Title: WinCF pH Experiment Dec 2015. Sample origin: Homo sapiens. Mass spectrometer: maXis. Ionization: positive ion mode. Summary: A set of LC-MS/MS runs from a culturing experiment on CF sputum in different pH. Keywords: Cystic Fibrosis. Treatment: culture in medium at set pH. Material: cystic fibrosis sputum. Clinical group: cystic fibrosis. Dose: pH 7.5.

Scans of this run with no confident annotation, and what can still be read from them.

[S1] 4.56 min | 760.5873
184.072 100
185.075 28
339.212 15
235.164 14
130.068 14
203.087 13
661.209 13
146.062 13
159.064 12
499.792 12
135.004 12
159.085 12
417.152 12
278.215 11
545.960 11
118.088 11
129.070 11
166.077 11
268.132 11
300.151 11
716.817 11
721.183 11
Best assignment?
By mass alone: 129.070 C10H9+. No formula scored well. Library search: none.

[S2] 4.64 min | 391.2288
177.087 100
207.096 37 C7H15N2O5+ loss of C8H16N4O
208.100 14
178.090 10
255.260 9
253.138 9 C9H21N2O6+ loss of C6H10N4
270.187 8
167.026 8
325.133 7
98.974 7
122.072 7
283.147 7
213.155 7
192.876 6
329.189 6
179.037 6
156.080 6 C11H10N+
189.101 6 C11H13N2O+
207.030 6
257.083 6
149.021 6
219.915 6
Annotation?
Likely Hexa(methoxymethyl)melamine, COCN(COC)c1nc(N(COC)COC)nc(N(COC)COC)n1 (C15H30N6O6, [M+H]+). (p = 0.84).
Chance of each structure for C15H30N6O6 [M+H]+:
  Hexa(methoxymethyl)melamine, COCN(COC)c1nc(N(COC)COC)nc(N(COC)COC)n1: 84%
  something else: 16%

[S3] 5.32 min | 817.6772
184.073 100 C5H15NO4P+
185.076 23
372.042 14
817.673 12 C46H94N2O7P+ (precursor)
437.225 10
104.109 9
187.144 9 C9H19N2O2+
561.862 8
605.550 8 C39H73O4+
650.366 8
744.505 8
277.175 8
691.126 8
257.115 8
392.193 7
607.709 7
685.078 7
394.827 7
150.057 7
349.188 7
468.831 7
515.120 7
Which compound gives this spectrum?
Tentatively the lipid PC O-38:2 (C46H90NO7P, [M+NH4]+). (p = 0.53)

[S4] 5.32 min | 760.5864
184.072 100 C5H15NO4P+
437.202 18
185.076 17
104.057 13
347.173 11 C20H28O3P+
627.987 11
318.156 11
258.133 10 C12H20NO5+
298.170 10
149.060 10
186.076 10
274.119 9 C12H21NO4P+
582.527 9
760.583 9 C42H83NO8P+ (precursor)
121.841 9
518.347 9
160.076 9 C10H10NO+
264.272 9
612.900 9
635.066 9
631.254 9
225.033 8
What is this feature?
Tentatively the lipid PC 34:1 (C42H82NO8P, [M+H]+). A better scan would help confirm this. (p = 0.65)

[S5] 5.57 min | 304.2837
256.263 100 C16H34NO+ loss of CH4O2
118.087 17
116.070 14 C5H10NO2+ loss of C12H28O
257.263 14
161.102 10
304.285 10 C17H38NO3+ (precursor)
256.300 9
247.082 7
206.070 7
104.071 7 C4H10NO2+
210.898 7
287.270 7
122.079 7
149.094 7
136.936 7
256.232 7
153.001 7
154.023 7
185.134 7
245.108 7
240.169 7
105.071 6
Annotation?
Ion formula probably C17H38NO3+. (p = 0.86)

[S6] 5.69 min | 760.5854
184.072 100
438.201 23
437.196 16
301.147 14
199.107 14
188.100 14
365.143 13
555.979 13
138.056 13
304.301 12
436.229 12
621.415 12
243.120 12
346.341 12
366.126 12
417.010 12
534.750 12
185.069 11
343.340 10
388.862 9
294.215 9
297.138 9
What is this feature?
Ion formula C42H83NO8P+; adduct and structure open. A better scan would help confirm this.

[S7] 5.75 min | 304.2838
256.262 100 C16H34NO+ loss of CH4O2
122.081 53 C4H12NO3+ loss of C13H26
118.087 45 C5H12NO2+ loss of C12H26O
257.263 25
116.071 17 C5H10NO2+ loss of C12H28O
224.238 15 C15H30N+ loss of C2H8O3
304.283 13 C17H38NO3+ (precursor)
286.273 11 C17H36NO2+ loss of H2O
149.094 9
195.983 9
97.067 9
102.067 9
105.071 8
111.023 8
137.005 8
119.087 8
173.123 8
158.911 7
200.242 7
181.067 7
199.057 7
215.096 7
What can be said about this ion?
Ion formula probably C17H38NO3+. (p = 0.72)

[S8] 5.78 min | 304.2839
256.262 100 C16H34NO+ loss of CH4O2
118.086 32 C5H12NO2+ loss of C12H26O
122.079 21
257.268 21
102.056 18
286.274 18 C17H36NO2+ loss of H2O
304.288 10
116.074 8
105.075 7
167.083 6
98.063 6
91.045 6
251.075 6
205.038 6
111.117 5 C8H15+ loss of C9H23NO3
131.090 5
161.132 5 C12H17+ loss of C5H21NO3
88.076 5 C4H10NO+
107.088 5
199.150 5
160.066 5
242.256 5
Annotation?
Ion formula probably C17H38NO3+. (p = 0.67)

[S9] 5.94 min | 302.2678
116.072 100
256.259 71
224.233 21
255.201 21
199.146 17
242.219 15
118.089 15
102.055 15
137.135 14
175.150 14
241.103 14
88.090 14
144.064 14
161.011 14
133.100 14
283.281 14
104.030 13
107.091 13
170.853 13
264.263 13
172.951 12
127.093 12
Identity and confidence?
Ion formula probably C17H36NO3+. Some main peaks are unassigned, so the spectrum may be mixed.

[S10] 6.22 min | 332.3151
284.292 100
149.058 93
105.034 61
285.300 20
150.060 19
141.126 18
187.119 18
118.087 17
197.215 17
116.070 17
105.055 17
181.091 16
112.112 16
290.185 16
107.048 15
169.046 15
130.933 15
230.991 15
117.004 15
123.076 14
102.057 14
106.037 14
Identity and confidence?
Ion formula probably C19H42NO3+. A better scan would help confirm this. Some main peaks are unassigned, so the spectrum may be mixed.

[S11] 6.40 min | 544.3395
184.072 100 C5H15NO4P+
483.244 35
104.108 23 C5H14NO+
146.983 16 C4H4O4P+
207.999 15 C5H7NO6P+
347.129 13
485.259 13
165.087 12
150.967 12
315.189 12
209.121 11
133.085 11
293.074 11
357.244 11
484.246 11
339.168 10
226.982 10
102.055 10 C4H8NO2+
228.211 10
450.358 10 C27H48NO4+ loss of CH3O3P
128.119 10
121.066 10
Which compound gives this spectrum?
Likely formula C28H50NO7P ([M+H]+, ion C28H51NO7P+). A better scan would help confirm this. (p = 0.80)

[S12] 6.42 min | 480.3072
339.286 100 C21H39O3+ loss of C2H8NO4P
340.294 35
341.304 14 C21H41O3+ loss of C2H6NO4P
265.249 14
434.230 13
149.131 13 C11H17+
127.086 12
333.339 12
167.083 11 C6H16O3P+
133.103 11
365.137 11
196.850 11
225.087 11 C8H18O5P+
272.935 10
288.954 10
130.102 10
135.120 10
121.105 10
155.081 10
179.107 10 C11H15O2+
137.098 10
138.091 10 C8H12NO+
Best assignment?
Ion formula probably C23H47NO7P+. (p = 0.82)

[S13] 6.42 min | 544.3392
184.073 100 C5H15NO4P+
104.107 32 C5H14NO+
486.265 20
120.968 18 C2H2O4P+
146.984 17 C4H4O4P+
185.078 14
316.988 14
207.995 14
339.290 13
526.325 13 C28H49NO6P+ loss of H2O
395.480 13
105.109 11
270.282 11
274.102 11 C8H21NO7P+
279.174 11 C20H23O+
161.081 11
370.759 10
423.264 10 C24H40O4P+ loss of C4H11NO3
427.212 10 C21H34NO6P+•
164.922 10
62.036 10
233.032 10
Identity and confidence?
Ion formula probably C28H51NO7P+. (p = 0.63)

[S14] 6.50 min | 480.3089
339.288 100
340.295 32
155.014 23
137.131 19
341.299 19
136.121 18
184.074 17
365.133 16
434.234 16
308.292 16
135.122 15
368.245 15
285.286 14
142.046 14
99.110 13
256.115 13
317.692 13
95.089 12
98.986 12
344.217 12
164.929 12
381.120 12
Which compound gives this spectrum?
Ion formula probably C23H47NO7P+. A better scan would help confirm this.

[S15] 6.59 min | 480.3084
339.288 100 C21H39O3+ loss of C2H8NO4P
341.303 29 C21H41O3+ loss of C2H6NO4P
340.292 16
308.297 12
107.087 10
265.254 9
104.108 9
135.117 9 C10H15+
149.132 8 C11H17+
191.178 7 C14H23+
184.074 7
98.104 7
95.087 6
109.099 6
121.098 5
240.104 5
242.959 5
137.131 5
165.170 5
247.238 5
257.249 5
147.116 5 C11H15+
What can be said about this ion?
Ion formula probably C23H47NO7P+. Likely class: Glycerophospholipids. A better scan would help confirm this. (p = 0.89)

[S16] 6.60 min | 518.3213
184.073 100
459.249 39 C21H41NaO7P+ loss of C3H9N
104.107 29 C5H14NO+
313.269 25
146.981 19 C2H5NaO4P+
460.248 13
504.349 12
415.234 11
323.263 10
362.276 9
129.102 9
167.107 8 C10H15O2+
249.199 8
175.109 8
361.229 8
164.988 8
427.681 8
299.039 7
141.076 7
301.061 7
338.060 7
461.250 7
Annotation?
Ion formula C24H50NNaO7P+; adduct and structure open. Likely class: Glycerophospholipids. A better scan would help confirm this. (p = 0.94)

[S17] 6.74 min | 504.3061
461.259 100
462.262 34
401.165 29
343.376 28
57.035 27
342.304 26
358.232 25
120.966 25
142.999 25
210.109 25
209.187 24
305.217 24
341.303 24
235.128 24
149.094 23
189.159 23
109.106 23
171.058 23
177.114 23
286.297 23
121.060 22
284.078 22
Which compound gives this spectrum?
Ion formula probably C23H48NNaO7P+. A better scan would help confirm this.

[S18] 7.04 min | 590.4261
133.085 100
291.232 72 C19H31O2+
247.205 59 C17H27O+
165.089 55 C10H13O2+
177.112 40
121.064 39 C8H9O+
248.206 37
292.234 37
319.221 33
209.116 32 C12H17O3+
147.079 20 C10H11O+
321.238 19
149.097 19 C10H13O+
301.142 17 C18H21O4+
131.074 16
104.107 15
239.145 15
127.151 15
191.101 13
335.250 13
309.193 11 C17H27NO4+•
184.071 10
Annotation?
[M+NH4]+ of C31H56O9; best candidate, uncertain: CCCCCCCCCc1ccc(OCCOCCOCCOCCOCCOCCOCCOCCO)cc1. A better scan would help confirm this. (p = 0.61).
Chance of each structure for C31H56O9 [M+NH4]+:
  CCCCCCCCCc1ccc(OCCOCCOCCOCCOCCOCCOCCOCCO)cc1: 61%
  something else: 39%

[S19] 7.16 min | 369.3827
324.325 100 C21H42NO+ loss of C2H7N
325.327 26
136.926 13
326.333 13
264.265 12
121.064 12
369.381 11 C23H49N2O+ (precursor)
165.092 11
110.058 11
143.038 8
171.948 8
154.077 7
99.029 7
304.270 6
95.087 6
200.118 6
271.182 6
311.188 6
342.184 6
367.113 6
133.086 6
149.017 6
What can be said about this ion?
Ion formula probably C23H49N2O+. (p = 0.69).
Chance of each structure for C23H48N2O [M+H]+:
  Stearamidopropyl dimethylamine, CCCCCCCCCCCCCCCCCC(=O)NCCCN(C)C: 32%
  N-[3-(dimethylamino)propyl]-16-methylheptadecanamide, CC(C)CCCCCCCCCCCCCCC(=O)NCCCN(C)C: 12%
  N-[1-(dimethylamino)propan-2-yl]octadecanamide, CCCCCCCCCCCCCCCCCC(=O)NC(C)CN(C)C: 3%
  something else: 53%

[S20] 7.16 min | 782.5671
184.072 100 C5H15NO4P+
782.569 28 C44H81NO8P+ (precursor)
599.502 15 C39H67O4+ loss of C5H14NO4P
146.983 14 C4H4O4P+
723.487 13
724.479 13
255.111 12 C12H17NO5+•
197.232 12
365.139 12
104.110 12
399.756 11
125.003 11
522.356 11 C26H53NO7P+
319.235 11
376.266 10
594.768 10
668.334 10
407.119 10
456.288 10 C24H43NO5P+
479.319 10
577.512 10
768.441 10
Identity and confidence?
Likely the lipid PC 36:4 (C44H80NO8P, [M+H]+). (p = 0.75)

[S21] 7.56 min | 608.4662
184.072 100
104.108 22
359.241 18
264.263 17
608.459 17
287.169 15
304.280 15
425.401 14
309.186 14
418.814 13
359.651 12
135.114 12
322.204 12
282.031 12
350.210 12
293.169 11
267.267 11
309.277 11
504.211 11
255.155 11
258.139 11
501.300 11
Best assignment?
Ion formula probably C32H67NO7P+. A better scan would help confirm this.

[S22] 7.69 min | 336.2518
224.126 100 C12H18NO3+ loss of C8H16
225.130 11
336.252 10 C20H34NO3+ (precursor)
137.098 6
196.086 5
101.015 5
136.111 5 C9H14N+
143.002 4
137.063 4
161.094 4
319.201 4
119.088 4
125.055 4
What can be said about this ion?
Likely formula C20H33NO3 ([M+H]+, ion C20H34NO3+). (p = 0.84)
